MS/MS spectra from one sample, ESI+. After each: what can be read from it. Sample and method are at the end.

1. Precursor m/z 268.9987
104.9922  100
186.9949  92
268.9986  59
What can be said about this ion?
Reads as salt cluster ion (C6H9O6Na4+). It comes off at 0.4 min.

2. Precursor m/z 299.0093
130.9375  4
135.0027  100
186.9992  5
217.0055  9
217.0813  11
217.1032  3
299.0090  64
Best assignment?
Candidate ion formulas, none certain: C7H12N2O7PS+ (65% of fragment height). It comes off at 0.4 min.

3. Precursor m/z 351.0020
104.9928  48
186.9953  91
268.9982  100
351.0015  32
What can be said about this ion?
Reads as salt cluster ion (C8H12O8Na5+). It comes off at 0.4 min.

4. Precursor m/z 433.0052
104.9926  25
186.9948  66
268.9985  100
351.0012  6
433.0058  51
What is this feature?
Reads as salt cluster ion (C10H15O10Na6+). It comes off at 0.4 min.

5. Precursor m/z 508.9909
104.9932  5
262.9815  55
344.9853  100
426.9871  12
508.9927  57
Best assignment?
Reads as inorganic or metal-containing ion. It comes off at 0.4 min.

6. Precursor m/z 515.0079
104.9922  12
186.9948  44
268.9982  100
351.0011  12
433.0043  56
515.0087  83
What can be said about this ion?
Reads as salt cluster ion (C12H18O12Na7+). It comes off at 0.4 min.

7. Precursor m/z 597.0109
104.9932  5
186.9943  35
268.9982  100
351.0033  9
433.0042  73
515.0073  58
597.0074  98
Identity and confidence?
Reads as salt cluster ion (C14H21O14Na8+). It comes off at 0.4 min.

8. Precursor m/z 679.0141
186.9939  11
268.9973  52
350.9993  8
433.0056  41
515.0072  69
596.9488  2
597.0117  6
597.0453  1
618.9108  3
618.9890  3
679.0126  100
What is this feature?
Reads as salt cluster ion (C16H24O16Na9+). It comes off at 0.4 min.

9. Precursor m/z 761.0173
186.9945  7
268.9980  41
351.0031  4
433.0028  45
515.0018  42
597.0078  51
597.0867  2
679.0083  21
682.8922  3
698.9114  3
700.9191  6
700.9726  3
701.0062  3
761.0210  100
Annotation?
Reads as salt cluster ion (C18H27O18Na10+). It comes off at 0.4 min.

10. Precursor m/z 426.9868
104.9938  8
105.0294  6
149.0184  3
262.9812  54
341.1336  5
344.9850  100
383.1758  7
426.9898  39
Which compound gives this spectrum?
Reads as inorganic or metal-containing ion. It comes off at 0.5 min.

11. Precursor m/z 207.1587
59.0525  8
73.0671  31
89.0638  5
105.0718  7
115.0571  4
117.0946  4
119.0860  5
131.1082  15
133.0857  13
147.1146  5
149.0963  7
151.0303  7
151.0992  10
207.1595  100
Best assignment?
Tentative composition C10H23O4+. The call may need more than this one scan. It comes off at 0.5 min.

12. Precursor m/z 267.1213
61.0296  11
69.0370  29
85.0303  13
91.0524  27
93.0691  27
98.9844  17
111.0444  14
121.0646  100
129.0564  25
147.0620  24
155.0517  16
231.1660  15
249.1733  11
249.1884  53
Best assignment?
Losses from the precursor: C6H10O4 to 121.0646. Low-mass fragments fit 111.0444 C6H7O2+, 93.0691 C7H9+. It comes off at 0.6 min.

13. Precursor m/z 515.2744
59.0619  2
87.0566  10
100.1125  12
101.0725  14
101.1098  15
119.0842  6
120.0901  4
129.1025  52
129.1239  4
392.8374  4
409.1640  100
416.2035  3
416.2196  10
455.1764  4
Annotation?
Low-mass fragments fit 129.1025 C6H13N2O+, 100.1125 C6H14N+. It comes off at 0.6 min.

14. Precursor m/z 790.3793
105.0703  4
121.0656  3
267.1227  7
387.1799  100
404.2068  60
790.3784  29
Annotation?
Tentative composition C44H56NO12+. This ion alone may not settle the call. It comes off at 0.6 min.
Peaks:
  m/z 105.0703 C8H9+
  m/z 267.1227 C14H19O5+
  m/z 387.1799 C22H27O6+
  m/z 404.2068 C22H30NO6+
  m/z 790.3784 C44H56NO12+ precursor

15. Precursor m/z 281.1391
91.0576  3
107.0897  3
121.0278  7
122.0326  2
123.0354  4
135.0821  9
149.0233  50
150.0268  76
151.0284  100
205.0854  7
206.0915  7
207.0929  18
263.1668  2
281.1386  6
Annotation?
Tentative composition C15H21O5+. This scan alone may not settle the call. Some main peaks are unassigned, so the spectrum may be mixed. It comes off at 0.6 min.

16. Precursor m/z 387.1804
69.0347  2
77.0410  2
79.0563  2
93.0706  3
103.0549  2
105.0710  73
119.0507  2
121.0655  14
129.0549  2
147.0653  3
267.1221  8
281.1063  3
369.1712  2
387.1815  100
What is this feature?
Tentative composition C22H27O6+. This scan alone may not settle the call. It comes off at 0.6 min.

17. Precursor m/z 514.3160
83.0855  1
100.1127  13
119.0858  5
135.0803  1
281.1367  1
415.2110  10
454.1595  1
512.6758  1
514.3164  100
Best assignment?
Candidate ion formulas, none certain: C30H44NO6+ (88% of fragment height). Assuming C30H44NO6+: fragment formulas: 415.2110 C24H31O6+, 281.1367 C15H21O5+, 135.0803 C9H11O+, 119.0858 C9H11+, 100.1127 C6H14N+, 83.0855 C6H11+. It comes off at 0.7 min.

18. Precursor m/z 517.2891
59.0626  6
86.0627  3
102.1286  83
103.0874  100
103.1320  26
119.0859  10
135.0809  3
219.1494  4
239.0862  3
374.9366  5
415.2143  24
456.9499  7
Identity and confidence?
Low-mass fragments fit 119.0859 C9H11+, 103.0874 C4H11N2O+, 102.1286 C6H16N+. It comes off at 0.8 min.

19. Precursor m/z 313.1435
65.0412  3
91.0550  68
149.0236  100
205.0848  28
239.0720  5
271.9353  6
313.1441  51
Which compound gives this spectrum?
Likely Benzyl butyl phthalate, CCCCOC(=O)c1ccccc1C(=O)OCc1ccccc1 or a close isomer (C19H20O4, [M+H]+). It comes off at 0.9 min.
Candidates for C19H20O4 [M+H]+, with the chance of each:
  Benzyl butyl phthalate, CCCCOC(=O)c1ccccc1C(=O)OCc1ccccc1, p=0.45
  something else, p=0.55
Peaks:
  m/z 91.0550 C7H7+
  m/z 149.0236 C8H5O3+
  m/z 205.0848 C12H13O3+
  m/z 313.1441 C19H21O4+ precursor

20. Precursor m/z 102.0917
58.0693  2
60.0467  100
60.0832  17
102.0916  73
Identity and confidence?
Tentative composition C5H12NO+. It comes off at 0.9 min.

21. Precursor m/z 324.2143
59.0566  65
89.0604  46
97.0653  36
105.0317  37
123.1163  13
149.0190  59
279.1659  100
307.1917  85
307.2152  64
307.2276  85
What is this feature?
Low-mass fragments fit 123.1163 C9H15+, 97.0653 C6H9O+, 89.0604 C4H9O2+. It comes off at 1.0 min.

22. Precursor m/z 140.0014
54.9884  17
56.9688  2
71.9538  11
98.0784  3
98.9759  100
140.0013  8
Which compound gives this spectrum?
Reads as inorganic or metal-containing ion. It comes off at 1.0 min.

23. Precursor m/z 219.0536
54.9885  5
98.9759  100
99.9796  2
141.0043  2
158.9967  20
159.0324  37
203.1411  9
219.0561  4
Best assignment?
Reads as metal adduct ion. It comes off at 1.0 min.

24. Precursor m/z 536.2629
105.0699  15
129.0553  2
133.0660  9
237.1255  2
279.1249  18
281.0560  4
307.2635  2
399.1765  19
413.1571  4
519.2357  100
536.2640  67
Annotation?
Losses from the precursor: NH3 to 519.2357. Low-mass fragments fit 105.0699 C8H9+. Candidate ion formulas, none certain: C23H42N3O9S+ (86% of fragment height). It comes off at 1.1 min.

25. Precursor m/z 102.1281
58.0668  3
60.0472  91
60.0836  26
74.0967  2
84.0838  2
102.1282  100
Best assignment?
Tentative composition C6H16N+. It comes off at 1.1 min.

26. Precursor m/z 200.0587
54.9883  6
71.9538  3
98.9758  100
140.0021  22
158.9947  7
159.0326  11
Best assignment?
Reads as calcium adduct ion (CaC7H14NO3+). It comes off at 1.2 min.

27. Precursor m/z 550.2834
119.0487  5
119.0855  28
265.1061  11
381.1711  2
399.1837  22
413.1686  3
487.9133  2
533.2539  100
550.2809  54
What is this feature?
Tentative composition C32H40NO7+. It comes off at 1.2 min.
Peaks:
  m/z 119.0487 C8H7O+
  m/z 119.0855 C9H11+
  m/z 265.1061 C14H17O5+
  m/z 399.1837 C26H25NO3+•
  m/z 533.2539 C32H37O7+
  m/z 550.2809 C32H40NO7+ precursor

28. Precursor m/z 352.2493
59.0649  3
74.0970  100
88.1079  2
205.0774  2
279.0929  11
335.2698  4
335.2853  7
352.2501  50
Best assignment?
Low-mass fragments fit 74.0970 C4H12N+. Candidate ion formulas, none certain: C20H34NO4+ (39% of fragment height). It comes off at 1.3 min.

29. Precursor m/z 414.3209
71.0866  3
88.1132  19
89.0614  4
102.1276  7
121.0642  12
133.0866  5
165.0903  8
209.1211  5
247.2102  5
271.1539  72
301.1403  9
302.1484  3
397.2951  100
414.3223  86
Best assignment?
Tentatively CCCCCCC(C)(C)c1ccc(OCCOCCOCCOCCO)cc1 or a related isomer (C23H40O5, [M+NH4]+). It comes off at 1.6 min.
Candidates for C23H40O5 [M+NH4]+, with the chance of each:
  CCCCCCC(C)(C)c1ccc(OCCOCCOCCOCCO)cc1, p=0.31
  nonoxynol 4, CCCCCCCCCc1ccc(OCCOCCOCCOCCO)cc1, p=0.18
  CC(C)CCCCCCc1ccc(OCCOCCOCCOCCO)cc1, p=0.05
  CCCCCC(C)(CC)c1ccc(OCCOCCOCCOCCO)cc1, p=0.03
  something else, p=0.43
Peaks:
  m/z 121.0642 C8H9O+
  m/z 165.0903 C10H13O2+
  m/z 271.1539 C14H23O5+
  m/z 397.2951 C23H41O5+
  m/z 414.3223 C23H44NO5+ precursor

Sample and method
Material: lipid standards
Run type: standard
Method: reversed-phase LC-MS QTOF positive mode
Project: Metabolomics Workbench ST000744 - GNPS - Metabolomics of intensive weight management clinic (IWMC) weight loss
